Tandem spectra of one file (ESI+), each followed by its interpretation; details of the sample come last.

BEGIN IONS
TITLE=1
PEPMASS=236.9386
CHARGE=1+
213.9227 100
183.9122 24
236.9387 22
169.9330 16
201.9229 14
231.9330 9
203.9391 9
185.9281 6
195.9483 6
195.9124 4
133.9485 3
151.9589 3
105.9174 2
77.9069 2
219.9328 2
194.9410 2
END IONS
Likely inorganic or metal-containing ion. tR 176 s.

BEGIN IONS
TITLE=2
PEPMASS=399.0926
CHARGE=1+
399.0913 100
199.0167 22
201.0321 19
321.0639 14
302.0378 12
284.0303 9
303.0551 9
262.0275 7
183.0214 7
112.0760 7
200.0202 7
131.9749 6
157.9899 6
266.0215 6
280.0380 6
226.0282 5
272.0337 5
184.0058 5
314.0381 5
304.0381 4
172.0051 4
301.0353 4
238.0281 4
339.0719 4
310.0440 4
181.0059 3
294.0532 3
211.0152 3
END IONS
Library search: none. Formula: undetermined. Precursor loses C2H4O2 to 339.0719. Fragments with one fitting formula: 112.0760 C6H10NO+. tR 177 s.

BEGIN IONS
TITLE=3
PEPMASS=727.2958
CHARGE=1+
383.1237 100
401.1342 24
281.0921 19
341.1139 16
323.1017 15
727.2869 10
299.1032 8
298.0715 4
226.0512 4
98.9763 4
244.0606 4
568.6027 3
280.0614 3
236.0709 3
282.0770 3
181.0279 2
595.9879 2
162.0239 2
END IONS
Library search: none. Ranked ion formulas (unconfirmed): C32H48N4O13P+ 0.08. tR 179 s.

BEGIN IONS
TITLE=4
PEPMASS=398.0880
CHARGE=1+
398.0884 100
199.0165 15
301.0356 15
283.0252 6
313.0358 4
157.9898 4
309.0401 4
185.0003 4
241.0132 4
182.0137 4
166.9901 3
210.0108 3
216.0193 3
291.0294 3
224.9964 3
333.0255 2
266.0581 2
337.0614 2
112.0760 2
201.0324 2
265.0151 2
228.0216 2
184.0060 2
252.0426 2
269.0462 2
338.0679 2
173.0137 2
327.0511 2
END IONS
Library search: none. Ranked ion formulas (unconfirmed): C12H22N3O8P2+ 0.08. Precursor loses C2H4O2 to 338.0679, C5H7NO3 to 269.0462. Fragments with one fitting formula: 112.0760 C6H10NO+. tR 182 s.

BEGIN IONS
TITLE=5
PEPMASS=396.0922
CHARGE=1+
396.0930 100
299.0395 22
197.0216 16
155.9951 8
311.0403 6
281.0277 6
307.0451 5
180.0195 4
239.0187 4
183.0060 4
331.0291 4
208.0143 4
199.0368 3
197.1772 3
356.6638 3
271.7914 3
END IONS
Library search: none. Formula: undetermined. tR 183 s.

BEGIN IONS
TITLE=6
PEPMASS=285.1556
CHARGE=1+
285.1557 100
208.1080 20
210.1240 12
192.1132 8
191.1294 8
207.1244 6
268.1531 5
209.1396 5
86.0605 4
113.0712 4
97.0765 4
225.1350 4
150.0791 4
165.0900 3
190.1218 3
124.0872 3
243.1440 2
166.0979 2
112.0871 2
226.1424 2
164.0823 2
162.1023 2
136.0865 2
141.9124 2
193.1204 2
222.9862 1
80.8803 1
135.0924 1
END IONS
Assigned ions: 210.1240 C10H16N3O2+, 208.1080 C10H14N3O2+. Best ion formula, uncertain: C12H21N4O4+. tR 185 s.

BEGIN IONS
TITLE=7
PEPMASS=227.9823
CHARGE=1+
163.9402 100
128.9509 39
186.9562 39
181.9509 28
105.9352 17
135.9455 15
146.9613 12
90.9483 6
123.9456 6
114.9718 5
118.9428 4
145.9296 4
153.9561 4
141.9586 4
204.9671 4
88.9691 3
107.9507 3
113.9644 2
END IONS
Likely inorganic or metal-containing ion. tR 186 s.

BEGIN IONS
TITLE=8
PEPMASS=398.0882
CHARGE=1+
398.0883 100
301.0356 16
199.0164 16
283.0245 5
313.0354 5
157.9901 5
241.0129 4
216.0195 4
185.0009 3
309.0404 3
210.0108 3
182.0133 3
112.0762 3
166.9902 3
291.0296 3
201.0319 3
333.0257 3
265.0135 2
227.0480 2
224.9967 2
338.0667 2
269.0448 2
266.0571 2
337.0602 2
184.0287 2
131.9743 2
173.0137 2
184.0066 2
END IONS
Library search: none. Formula: undetermined. Precursor loses C2H4O2 to 338.0667, C5H7NO3 to 269.0448. Fragments with one fitting formula: 112.0762 C6H10NO+. tR 189 s.

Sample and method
Acquired on: Q Exactive
Sample metadata: ph: 2; material: siderophore standard mixture; dose: 1 uM iron; run type: standard
Study: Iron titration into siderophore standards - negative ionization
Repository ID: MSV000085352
